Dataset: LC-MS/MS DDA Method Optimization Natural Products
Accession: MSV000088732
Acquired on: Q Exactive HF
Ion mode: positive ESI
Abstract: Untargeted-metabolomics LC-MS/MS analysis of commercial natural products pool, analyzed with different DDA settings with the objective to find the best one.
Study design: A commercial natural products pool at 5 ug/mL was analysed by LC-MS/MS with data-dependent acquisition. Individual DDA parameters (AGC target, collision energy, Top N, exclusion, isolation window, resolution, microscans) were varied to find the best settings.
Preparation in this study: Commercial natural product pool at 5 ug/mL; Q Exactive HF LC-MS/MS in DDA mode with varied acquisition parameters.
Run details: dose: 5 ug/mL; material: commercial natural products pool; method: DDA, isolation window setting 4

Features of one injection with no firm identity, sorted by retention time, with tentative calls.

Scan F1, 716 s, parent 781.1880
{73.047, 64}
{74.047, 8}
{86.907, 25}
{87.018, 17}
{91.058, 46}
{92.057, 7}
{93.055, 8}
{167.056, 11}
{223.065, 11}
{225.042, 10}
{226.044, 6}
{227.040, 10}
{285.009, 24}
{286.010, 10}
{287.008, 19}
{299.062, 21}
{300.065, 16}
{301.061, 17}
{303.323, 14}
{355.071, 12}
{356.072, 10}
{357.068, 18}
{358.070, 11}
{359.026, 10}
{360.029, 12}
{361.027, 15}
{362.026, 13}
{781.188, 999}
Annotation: Fragments with one fitting formula: 93.055 C3H9O3+.

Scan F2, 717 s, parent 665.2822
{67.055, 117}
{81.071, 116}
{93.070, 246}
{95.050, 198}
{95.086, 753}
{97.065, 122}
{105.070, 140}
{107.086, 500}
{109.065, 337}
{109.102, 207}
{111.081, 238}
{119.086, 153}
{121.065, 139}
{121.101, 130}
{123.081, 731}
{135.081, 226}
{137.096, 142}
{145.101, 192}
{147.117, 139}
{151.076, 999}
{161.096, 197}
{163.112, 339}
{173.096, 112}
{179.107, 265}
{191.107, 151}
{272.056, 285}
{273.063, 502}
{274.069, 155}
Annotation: Fragments with one fitting formula: 163.112 C11H15O+, 151.076 C9H11O2+, 147.117 C11H15+, 145.101 C11H13+, 137.096 C9H13O+, 135.081 C9H11O+, 123.081 C8H11O+, 121.101 C9H13+, 121.065 C8H9O+, 119.086 C9H11+, 111.081 C7H11O+, 109.102 C8H13+, 109.065 C7H9O+, 107.086 C8H11+, 105.070 C8H9+, 97.065 C6H9O+, 95.086 C7H11+, 95.050 C6H7O+, 93.070 C7H9+.

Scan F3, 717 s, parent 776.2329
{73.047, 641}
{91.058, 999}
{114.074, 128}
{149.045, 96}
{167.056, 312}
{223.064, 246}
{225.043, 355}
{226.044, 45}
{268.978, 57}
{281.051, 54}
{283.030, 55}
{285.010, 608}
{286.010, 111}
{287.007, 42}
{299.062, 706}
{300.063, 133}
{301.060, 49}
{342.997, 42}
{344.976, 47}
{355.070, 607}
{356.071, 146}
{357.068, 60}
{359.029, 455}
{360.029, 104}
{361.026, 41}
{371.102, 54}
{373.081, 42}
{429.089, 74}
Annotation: Reads as siloxane background ion. (p = 0.95)

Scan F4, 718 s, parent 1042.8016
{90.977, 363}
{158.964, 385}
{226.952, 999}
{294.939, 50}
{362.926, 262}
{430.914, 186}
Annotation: Probably not a sample metabolite as such: salt cluster ion, C15H11O26F6Na14+. (p = 0.90)

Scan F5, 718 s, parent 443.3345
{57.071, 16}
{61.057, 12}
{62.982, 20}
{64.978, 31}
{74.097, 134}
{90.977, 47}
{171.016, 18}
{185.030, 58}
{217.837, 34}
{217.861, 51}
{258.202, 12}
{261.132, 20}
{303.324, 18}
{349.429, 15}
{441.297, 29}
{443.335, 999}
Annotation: Ion formula probably C23H48NaO6+.

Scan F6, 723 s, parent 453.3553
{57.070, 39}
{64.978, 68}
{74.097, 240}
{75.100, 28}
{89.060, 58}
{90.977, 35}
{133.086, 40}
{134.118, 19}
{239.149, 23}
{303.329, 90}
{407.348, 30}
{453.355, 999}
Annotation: Fragments with one fitting formula: 134.118 C6H16NO2+, 133.086 C6H13O3+, 89.060 C4H9O2+, 57.070 C4H9+.

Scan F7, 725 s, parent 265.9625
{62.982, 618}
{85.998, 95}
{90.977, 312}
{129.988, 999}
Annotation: Reads as inorganic or metal-containing ion. (p = 0.80)

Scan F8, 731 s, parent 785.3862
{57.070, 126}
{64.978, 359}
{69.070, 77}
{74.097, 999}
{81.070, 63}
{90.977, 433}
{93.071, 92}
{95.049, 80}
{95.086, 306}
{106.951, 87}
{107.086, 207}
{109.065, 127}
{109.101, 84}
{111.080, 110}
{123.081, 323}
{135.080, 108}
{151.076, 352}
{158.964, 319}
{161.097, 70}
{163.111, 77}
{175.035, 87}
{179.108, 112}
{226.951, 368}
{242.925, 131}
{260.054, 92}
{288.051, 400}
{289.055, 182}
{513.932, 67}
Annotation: Ion C41H57N2O13+, likely [M+H]+ of C41H56N2O13; structure open. (p = 0.81).
Fragment ions: 288.051 C14H10NO6+; 179.108 C11H15O2+; 175.035 C5H7N2O5+; 163.111 C11H15O+; 161.097 C11H13O+; 151.076 C9H11O2+; 135.080 C9H11O+; 123.081 C8H11O+; 111.080 C7H11O+; 109.101 C8H13+; 109.065 C7H9O+; 107.086 C8H11+; 95.086 C7H11+; 95.049 C6H7O+; 93.071 C7H9+; 81.070 C6H9+; 74.097 C4H12N+; 69.070 C5H9+; 57.070 C4H9+

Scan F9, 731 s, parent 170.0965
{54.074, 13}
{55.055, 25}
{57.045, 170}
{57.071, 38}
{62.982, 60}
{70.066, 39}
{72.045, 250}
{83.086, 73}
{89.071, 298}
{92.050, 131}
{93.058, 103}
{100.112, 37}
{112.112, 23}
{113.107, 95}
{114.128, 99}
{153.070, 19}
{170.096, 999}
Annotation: Composition C12H12N+; not identified further.

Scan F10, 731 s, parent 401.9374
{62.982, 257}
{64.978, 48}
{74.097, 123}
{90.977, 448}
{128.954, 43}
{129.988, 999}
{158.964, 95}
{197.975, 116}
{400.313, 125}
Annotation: Reads as inorganic or metal-containing ion. (p = 0.80)

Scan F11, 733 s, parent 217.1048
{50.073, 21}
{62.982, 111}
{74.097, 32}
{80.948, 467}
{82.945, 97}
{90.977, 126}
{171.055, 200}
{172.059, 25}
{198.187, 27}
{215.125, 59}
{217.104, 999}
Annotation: Reads as inorganic or metal-containing ion. (p = 0.80)

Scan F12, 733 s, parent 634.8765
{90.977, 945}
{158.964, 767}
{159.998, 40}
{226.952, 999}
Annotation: Reads as inorganic or metal-containing ion. (p = 0.80)

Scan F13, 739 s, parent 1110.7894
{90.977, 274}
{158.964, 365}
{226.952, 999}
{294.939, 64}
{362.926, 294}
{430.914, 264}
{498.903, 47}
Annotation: Probably not a sample metabolite as such: salt cluster ion, C16H12O28F6Na15+. (p = 0.89)

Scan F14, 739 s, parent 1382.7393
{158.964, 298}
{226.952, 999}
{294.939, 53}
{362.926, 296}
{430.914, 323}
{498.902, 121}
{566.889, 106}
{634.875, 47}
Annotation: Probably not a sample metabolite as such: salt cluster ion, C20O20F30Na11+. (p = 0.69)

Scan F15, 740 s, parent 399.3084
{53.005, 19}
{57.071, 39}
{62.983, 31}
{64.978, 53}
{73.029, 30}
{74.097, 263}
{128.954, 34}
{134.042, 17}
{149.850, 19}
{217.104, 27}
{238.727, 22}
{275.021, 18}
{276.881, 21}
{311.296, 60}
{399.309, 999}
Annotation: Fragments with one fitting formula: 74.097 C4H12N+, 73.029 C3H5O2+.

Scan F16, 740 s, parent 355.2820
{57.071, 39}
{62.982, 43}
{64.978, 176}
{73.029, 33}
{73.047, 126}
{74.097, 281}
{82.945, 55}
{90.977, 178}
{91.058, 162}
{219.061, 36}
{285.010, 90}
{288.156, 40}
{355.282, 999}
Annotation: Reads as siloxane background ion. This scan alone may not settle the call. (p = 0.93)

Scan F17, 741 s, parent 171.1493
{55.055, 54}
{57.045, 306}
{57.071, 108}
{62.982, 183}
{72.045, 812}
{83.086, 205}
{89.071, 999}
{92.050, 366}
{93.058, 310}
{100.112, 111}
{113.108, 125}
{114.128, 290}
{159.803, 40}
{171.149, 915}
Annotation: Ion C9H19N2O+, likely [M+H]+ of C9H18N2O; structure open. (p = 0.85).
Structure candidates for C9H18N2O [M+H]+, most likely first: 3-Cyclohexyl-1,1-dimethylurea, CN(C)C(=O)NC1CCCCC1, p=34%; not listed, p=66%
Fragment ions: 171.149 precursor; 114.128 C7H16N+ loss of C2H3NO; 113.108 C6H13N2+ loss of C3H6O; 100.112 C6H14N+ loss of C3H5NO; 93.058 C6H7N+•; 92.050 C6H6N+ loss of C3H13NO; 89.071 C3H9N2O+ loss of C6H10; 83.086 C6H11+ loss of C3H8N2O; 72.045 C3H6NO+ loss of C6H13N; 57.071 C4H9+; 57.045 C2H5N2+; 55.055 C4H7+

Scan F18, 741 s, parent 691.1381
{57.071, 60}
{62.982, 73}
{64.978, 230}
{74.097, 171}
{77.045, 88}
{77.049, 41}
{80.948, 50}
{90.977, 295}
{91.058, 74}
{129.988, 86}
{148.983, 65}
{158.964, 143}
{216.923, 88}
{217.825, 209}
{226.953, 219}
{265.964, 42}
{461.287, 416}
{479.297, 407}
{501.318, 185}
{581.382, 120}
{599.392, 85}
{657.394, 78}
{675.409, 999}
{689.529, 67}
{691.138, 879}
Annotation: Reads as inorganic or metal-containing ion. This scan alone may not settle the call. (p = 0.78)

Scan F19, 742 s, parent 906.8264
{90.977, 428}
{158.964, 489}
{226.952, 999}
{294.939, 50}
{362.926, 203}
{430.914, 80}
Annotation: Probably not a sample metabolite as such: salt cluster ion, C13H13O26Na14+. This scan alone may not settle the call. (p = 0.88)
